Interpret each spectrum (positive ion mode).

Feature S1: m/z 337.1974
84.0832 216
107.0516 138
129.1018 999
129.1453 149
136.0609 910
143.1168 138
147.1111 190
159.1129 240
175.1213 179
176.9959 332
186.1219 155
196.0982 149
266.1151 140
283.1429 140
No annotation. Retention 3.5 min.

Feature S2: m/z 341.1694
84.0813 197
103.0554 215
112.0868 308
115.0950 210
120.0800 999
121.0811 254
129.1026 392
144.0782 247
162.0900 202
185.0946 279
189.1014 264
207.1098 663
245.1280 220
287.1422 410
Low-mass fragments fit 103.0554 C8H7+, 84.0813 C5H10N+. Retention 3.5 min.

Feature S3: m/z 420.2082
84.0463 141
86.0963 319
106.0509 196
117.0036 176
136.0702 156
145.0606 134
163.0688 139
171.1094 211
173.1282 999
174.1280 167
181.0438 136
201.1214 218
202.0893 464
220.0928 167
Low-mass fragments fit 174.1280 C12H16N+, 86.0963 C5H12N+. Retention 1.9 min.

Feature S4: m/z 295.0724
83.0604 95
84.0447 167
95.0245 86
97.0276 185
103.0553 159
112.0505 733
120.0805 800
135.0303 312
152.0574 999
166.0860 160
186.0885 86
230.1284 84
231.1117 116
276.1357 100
Low-mass fragments fit 103.0553 C8H7+, 84.0447 C4H6NO+, 83.0604 C4H7N2+. Retention 3.2 min.

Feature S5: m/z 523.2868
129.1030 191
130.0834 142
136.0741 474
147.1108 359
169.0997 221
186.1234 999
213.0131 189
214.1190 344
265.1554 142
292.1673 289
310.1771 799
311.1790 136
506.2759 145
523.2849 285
Ion C24H39N6O7+, likely [M+H]+ of C24H38N6O7; structure open. This scan alone may not settle the call. (p = 0.90). Retention 2.0 min.
Peaks: 523.2849: C24H39N6O7+ (precursor); 310.1771: C15H24N3O4+; 265.1554: C14H21N2O3+; 214.1190: C9H16N3O3+; 213.0131: C7H5N2O6+; 186.1234: C8H16N3O2+; 169.0997: C13H13+
Structure candidates for C24H38N6O7 [M+H]+, most likely first: CC(C)C(NC(=O)C(N)CC(N)=O)C(=O)NC(Cc1ccc(O)cc1)C(=O)NC(CCCCN)C(=O)O (in silico) 0.17; none of these 0.83

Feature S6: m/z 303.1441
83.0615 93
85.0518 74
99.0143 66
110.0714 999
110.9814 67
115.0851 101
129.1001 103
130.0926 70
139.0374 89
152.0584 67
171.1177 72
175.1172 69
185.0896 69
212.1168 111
Tentative composition C15H19N4O3+. (p = 0.58). Retention 1.0 min.
Peaks: 212.1168: C13H14N3+; 171.1177: C13H15+; 115.0851: C5H11N2O+; 110.0714: C5H8N3+; 83.0615: C4H7N2+
Structure candidates for C15H18N4O3 [M+H]+, most likely first: Histidinyl-Phenylalanine, NC(Cc1cnc[nH]1)C(=O)NC(Cc1ccccc1)C(=O)O 0.39; none of these 0.61

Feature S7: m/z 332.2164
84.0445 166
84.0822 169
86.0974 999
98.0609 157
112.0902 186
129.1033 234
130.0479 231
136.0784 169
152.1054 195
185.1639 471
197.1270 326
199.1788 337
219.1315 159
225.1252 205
Low-mass fragments fit 98.0609 C5H8NO+, 86.0974 C5H12N+, 84.0445 C4H6NO+. Retention 3.6 min.

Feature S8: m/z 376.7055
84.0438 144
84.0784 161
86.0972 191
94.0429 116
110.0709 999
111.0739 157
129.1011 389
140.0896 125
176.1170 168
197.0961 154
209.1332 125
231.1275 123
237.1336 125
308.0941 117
Low-mass fragments fit 86.0972 C5H12N+. Retention 3.7 min.

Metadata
Organism: Solanum tuberosum
Acquired on: maXis Impact
Preparation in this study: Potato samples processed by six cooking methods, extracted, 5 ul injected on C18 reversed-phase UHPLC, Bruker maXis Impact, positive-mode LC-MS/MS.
Strain: All Blue
Flesh color: Purple
Treatment: Baked
Material: potato tuber
Method: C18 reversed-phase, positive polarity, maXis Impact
Title: Potato Metabolites - C18-LC-MS/MS - Positive Polarity
